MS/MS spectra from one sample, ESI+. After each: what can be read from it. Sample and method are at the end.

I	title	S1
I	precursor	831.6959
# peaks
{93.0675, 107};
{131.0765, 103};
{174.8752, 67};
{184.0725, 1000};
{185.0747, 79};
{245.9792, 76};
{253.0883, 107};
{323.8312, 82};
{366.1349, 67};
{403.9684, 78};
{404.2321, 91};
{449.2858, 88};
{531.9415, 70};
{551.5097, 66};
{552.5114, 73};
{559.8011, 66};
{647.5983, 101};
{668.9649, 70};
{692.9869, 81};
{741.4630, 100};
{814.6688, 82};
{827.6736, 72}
Tentative composition C47H96N2O7P+. Elutes at 6.4 min.
Peak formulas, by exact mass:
- 404.2321 = C23H35NO3P+
- 551.5097 = C34H67N2O3+
- 647.5983 = C42H79O4+
- 814.6688 = C47H93NO7P+

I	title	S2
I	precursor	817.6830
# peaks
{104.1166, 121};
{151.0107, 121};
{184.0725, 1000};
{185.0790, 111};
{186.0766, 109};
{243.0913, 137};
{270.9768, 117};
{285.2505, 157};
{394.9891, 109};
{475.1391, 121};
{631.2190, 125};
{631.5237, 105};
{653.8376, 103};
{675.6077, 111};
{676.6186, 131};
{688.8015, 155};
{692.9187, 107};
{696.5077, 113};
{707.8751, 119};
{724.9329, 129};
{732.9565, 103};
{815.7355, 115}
Tentative composition C46H94N2O7P+. This scan alone may not settle the call. Elutes at 6.5 min.

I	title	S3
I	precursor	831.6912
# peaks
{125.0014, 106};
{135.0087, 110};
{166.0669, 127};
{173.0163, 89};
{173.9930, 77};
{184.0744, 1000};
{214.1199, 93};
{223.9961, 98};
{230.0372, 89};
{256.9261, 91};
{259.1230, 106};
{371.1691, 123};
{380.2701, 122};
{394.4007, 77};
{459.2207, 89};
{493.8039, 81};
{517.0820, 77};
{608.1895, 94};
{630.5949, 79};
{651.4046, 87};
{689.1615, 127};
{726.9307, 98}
Tentatively the lipid SM 42:0;O4 (C47H97N2O8P, [M+H-H2O]+). This scan alone may not settle the call. Confidence 0.65. Elutes at 6.5 min.
Peak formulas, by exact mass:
- 173.9930 = C5H5NO4P+
- 214.1199 = C7H21NO4P+
- 394.4007 = C26H52NO+
- 630.5949 = C38H81NO3P+

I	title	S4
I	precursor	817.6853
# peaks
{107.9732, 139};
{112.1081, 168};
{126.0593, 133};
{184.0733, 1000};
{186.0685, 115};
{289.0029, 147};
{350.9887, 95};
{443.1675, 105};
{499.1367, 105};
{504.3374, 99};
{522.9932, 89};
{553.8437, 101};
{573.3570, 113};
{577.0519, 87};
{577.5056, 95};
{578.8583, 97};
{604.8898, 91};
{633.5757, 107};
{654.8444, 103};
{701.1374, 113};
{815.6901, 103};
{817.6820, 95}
Tentative composition C46H94N2O7P+. This scan alone may not settle the call. Elutes at 6.6 min.

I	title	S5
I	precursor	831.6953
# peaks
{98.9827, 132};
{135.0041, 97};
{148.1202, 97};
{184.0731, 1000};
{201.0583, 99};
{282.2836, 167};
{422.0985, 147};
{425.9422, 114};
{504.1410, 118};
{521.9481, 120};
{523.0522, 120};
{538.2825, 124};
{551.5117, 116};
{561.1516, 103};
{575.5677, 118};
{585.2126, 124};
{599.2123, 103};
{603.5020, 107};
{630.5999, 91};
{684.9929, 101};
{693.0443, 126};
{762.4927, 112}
Tentative composition C47H96N2O7P+. Elutes at 6.6 min.

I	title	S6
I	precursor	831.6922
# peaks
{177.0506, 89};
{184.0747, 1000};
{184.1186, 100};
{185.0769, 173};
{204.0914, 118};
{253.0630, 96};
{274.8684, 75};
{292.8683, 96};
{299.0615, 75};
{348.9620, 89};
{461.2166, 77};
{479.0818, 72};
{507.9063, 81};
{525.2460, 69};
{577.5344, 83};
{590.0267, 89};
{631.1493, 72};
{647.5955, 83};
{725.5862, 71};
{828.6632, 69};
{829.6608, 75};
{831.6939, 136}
Tentatively the lipid SM 42:1;O3 (C47H95N2O7P, [M+H]+). Confidence 0.51. Elutes at 6.9 min.

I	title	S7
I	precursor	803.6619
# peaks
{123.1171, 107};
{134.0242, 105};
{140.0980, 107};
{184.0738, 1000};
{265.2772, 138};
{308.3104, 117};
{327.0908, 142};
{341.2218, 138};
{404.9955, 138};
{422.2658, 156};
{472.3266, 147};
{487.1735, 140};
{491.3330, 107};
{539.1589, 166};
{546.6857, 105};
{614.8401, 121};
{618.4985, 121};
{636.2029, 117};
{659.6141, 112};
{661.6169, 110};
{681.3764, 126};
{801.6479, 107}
Tentative composition C45H92N2O7P+. Elutes at 7.1 min.

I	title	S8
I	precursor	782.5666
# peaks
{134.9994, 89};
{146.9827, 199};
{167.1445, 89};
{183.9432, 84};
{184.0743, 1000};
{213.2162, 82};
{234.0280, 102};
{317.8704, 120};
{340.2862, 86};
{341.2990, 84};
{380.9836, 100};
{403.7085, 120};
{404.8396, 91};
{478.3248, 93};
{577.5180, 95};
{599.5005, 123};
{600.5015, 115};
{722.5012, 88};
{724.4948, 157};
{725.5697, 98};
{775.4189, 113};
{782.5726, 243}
Likely the lipid PC 36:4 (C44H80NO8P, [M+H]+). Confidence 0.74. Elutes at 7.1 min.
Peak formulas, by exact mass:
- 146.9827 = C4H4O4P+
- 340.2862 = C20H38NO3+
- 478.3248 = C24H49NO6P+
- 577.5180 = C37H69O4+
- 599.5005 = C39H67O4+
- 724.4948 = C40H71NO8P+
- 782.5726 = C44H81NO8P+ precursor

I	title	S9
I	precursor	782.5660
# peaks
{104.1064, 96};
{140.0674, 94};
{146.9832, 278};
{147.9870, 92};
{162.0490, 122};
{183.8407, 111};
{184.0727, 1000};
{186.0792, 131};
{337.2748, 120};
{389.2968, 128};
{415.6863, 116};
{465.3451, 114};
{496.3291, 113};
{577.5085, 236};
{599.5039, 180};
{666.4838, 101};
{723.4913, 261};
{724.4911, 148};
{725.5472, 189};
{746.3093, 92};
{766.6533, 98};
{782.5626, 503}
Tentative composition C44H81NO8P+. Likely class: Glycerophospholipids. Confidence 0.66. Elutes at 7.4 min.
Peak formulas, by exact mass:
- 104.1064 = C5H14NO+
- 146.9832 = C4H4O4P+
- 465.3451 = C28H50O3P+
- 599.5039 = C39H67O4+
- 666.4838 = C38H69NO6P+
- 723.4913 = C41H72O8P+
- 724.4911 = C40H71NO8P+
- 725.5472 = C42H78O7P+
- 782.5626 = C44H81NO8P+ precursor

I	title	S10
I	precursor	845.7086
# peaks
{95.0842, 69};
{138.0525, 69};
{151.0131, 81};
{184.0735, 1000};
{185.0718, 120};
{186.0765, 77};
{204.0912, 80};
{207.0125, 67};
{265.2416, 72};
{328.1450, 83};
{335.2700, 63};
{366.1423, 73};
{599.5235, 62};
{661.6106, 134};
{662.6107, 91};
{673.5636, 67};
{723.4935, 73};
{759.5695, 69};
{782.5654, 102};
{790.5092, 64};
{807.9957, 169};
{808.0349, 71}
Likely the lipid PC O-40:2 (C48H94NO7P, [M+NH4]+). Confidence 0.74. Elutes at 7.8 min.
Peak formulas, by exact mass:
- 95.0842 = C7H11+
- 673.5636 = C38H78N2O5P+

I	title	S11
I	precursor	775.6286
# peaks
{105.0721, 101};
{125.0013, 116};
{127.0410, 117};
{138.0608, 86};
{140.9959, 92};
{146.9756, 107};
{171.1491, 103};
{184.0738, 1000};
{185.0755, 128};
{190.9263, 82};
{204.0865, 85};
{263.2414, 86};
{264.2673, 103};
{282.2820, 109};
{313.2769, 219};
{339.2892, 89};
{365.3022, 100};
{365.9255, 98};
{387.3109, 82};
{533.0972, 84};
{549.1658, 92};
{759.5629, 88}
Tentatively the lipid SM 38:0;O4 (C43H89N2O8P, [M+H-H2O]+). Confidence 0.57. Elutes at 7.8 min.
Peak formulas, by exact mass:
- 171.1491 = C9H19N2O+
- 264.2673 = C18H34N+

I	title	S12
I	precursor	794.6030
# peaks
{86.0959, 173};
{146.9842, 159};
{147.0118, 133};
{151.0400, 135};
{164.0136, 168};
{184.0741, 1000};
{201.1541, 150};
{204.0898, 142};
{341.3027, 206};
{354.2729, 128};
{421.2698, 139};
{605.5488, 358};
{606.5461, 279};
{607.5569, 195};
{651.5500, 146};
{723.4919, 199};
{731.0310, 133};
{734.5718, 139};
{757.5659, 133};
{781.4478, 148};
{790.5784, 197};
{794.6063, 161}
Tentatively the lipid PC O-38:5 (C46H84NO7P, [M+H]+). Confidence 0.57. Elutes at 8.2 min.
Peak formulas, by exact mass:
- 86.0959 = C5H12N+
- 146.9842 = C4H4O4P+
- 341.3027 = C21H41O3+
- 354.2729 = C17H41NO4P+
- 605.5488 = C39H73O4+
- 606.5461 = C38H72NO4+
- 794.6063 = C46H85NO7P+ precursor

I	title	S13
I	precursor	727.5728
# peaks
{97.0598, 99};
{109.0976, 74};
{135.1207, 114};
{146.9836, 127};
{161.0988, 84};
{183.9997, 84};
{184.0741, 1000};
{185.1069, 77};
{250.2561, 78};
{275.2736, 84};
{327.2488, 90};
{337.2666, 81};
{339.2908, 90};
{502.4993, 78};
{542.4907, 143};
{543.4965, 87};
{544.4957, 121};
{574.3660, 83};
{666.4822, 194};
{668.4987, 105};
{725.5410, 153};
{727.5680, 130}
Likely the lipid SM 36:3;O2 (C41H79N2O6P, [M+H]+). Confidence 0.74. Elutes at 8.5 min.
Peak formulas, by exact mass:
- 146.9836 = C4H4O4P+
- 183.9997 = C3H7NO6P+
- 275.2736 = C20H35+
- 502.4993 = C34H64NO+
- 542.4907 = C36H64NO2+
- 668.4987 = C38H71NO6P+
- 727.5680 = C41H80N2O6P+ precursor

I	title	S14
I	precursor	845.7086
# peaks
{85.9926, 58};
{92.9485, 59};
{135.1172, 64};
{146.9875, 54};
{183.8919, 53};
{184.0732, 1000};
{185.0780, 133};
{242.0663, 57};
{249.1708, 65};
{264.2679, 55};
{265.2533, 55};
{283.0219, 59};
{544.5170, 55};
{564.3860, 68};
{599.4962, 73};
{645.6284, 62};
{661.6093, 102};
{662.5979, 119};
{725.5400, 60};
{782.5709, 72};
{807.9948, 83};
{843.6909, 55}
Likely the lipid PC O-40:2 (C48H94NO7P, [M+NH4]+). Confidence 0.74. Elutes at 8.5 min.
Peak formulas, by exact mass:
- 135.1172 = C10H15+
- 264.2679 = C18H34N+
- 265.2533 = C18H33O+

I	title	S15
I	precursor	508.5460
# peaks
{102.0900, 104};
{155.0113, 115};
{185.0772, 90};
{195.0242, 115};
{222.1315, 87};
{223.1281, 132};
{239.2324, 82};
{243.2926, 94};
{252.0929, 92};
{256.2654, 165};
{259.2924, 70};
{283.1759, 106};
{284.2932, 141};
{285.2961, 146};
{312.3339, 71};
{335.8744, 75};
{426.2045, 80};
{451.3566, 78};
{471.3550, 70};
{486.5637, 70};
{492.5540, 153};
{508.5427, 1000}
Tentative composition C34H70NO+. Elutes at 8.9 min.

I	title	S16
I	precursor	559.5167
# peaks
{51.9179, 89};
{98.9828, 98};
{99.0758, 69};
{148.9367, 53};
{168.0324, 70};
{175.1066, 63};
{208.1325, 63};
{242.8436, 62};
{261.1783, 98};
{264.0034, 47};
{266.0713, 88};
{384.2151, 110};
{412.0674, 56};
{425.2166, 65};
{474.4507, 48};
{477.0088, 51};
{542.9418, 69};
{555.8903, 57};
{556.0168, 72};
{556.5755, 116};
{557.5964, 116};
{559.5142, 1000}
Tentative composition C34H68N2NaO2+. This ion alone may not settle the call. Elutes at 10.4 min.

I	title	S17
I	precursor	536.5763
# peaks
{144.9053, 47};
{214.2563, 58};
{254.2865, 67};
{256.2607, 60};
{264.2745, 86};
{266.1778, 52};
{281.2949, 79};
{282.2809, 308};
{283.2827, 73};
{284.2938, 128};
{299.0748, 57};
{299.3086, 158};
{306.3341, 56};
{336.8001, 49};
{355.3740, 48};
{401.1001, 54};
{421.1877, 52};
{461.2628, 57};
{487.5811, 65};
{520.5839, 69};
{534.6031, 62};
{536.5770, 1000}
Tentative composition C36H74NO+. Elutes at 11.0 min.

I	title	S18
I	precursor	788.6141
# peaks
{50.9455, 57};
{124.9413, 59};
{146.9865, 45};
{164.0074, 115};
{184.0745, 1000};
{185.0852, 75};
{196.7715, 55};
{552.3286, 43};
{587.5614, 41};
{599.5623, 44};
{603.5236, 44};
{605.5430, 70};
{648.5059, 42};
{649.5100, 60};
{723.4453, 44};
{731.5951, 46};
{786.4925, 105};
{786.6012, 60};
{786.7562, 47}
Likely the lipid PC 36:1 (C44H86NO8P, [M+H]+). Confidence 0.74. Elutes at 11.5 min.
Peak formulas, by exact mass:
- 649.5100 = C36H74O7P+
- 731.5951 = C42H84O7P+

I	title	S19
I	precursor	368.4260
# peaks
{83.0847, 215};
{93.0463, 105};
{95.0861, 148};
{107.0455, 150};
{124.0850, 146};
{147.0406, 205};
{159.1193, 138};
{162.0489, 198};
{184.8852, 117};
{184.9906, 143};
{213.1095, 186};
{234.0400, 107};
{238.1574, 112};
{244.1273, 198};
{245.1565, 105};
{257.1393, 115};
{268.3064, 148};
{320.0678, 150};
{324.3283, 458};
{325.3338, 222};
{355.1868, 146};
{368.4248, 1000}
Small ions: 95.0861 C7H11+, 83.0847 C6H11+. Elutes at 11.8 min.

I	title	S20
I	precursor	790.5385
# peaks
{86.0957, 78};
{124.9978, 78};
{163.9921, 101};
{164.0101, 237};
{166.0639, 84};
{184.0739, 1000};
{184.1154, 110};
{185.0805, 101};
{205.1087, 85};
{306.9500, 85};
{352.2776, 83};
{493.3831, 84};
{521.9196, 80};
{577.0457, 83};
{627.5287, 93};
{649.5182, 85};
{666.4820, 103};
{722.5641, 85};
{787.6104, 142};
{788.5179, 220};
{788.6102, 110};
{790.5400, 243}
Tentative composition C45H77NO8P+. Likely class: Glycerophospholipids. Confidence 0.81. Elutes at 12.2 min.
Peak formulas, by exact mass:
- 86.0957 = C5H12N+
- 164.0101 = C4H7NO4P+
- 166.0639 = C12H8N+
- 185.0805 = C9H13O4+
- 649.5182 = C43H69O4+
- 666.4820 = C38H69NO6P+
- 790.5400 = C45H77NO8P+ precursor

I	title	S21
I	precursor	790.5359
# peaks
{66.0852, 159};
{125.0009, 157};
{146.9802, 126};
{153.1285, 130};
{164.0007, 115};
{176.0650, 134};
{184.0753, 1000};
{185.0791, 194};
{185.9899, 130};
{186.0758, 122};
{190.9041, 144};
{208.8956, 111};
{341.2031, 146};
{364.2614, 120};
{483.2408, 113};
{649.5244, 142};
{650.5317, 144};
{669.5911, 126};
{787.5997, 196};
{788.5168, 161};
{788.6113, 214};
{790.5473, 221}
Tentative composition C45H77NO8P+. Elutes at 12.2 min.

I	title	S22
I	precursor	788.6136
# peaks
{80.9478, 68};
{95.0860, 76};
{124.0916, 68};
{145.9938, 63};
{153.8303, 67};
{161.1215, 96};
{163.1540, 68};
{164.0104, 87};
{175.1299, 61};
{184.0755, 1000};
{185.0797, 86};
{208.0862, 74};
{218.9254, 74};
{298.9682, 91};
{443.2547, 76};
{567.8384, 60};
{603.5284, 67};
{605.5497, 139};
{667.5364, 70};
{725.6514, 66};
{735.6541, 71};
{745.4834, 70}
Likely the lipid PC 36:1 (C44H86NO8P, [M+H]+). Confidence 0.74. Elutes at 12.3 min.
Peak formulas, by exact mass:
- 95.0860 = C7H11+
- 164.0104 = C4H7NO4P+
- 603.5284 = C39H71O4+
- 605.5497 = C39H73O4+

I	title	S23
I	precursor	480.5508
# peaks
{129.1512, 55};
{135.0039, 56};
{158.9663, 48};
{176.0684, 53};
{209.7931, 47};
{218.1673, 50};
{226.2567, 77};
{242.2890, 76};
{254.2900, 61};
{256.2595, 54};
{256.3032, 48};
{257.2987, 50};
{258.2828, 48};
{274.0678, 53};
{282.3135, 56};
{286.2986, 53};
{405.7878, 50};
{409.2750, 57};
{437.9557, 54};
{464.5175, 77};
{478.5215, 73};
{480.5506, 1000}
Tentative composition C33H70N+. Elutes at 12.4 min.

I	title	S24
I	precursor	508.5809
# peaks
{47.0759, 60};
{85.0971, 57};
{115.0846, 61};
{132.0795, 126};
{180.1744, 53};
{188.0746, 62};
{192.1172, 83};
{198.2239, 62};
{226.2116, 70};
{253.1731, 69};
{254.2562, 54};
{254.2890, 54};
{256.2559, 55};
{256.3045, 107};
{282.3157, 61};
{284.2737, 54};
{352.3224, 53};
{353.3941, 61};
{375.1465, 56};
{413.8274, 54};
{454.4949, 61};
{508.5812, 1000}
Tentative composition C35H74N+. Elutes at 12.6 min.

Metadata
Mass spectrometer: maXis
Run type: blank
Dataset: 3D WinCF Tubes
Tags: cystic fibrosis
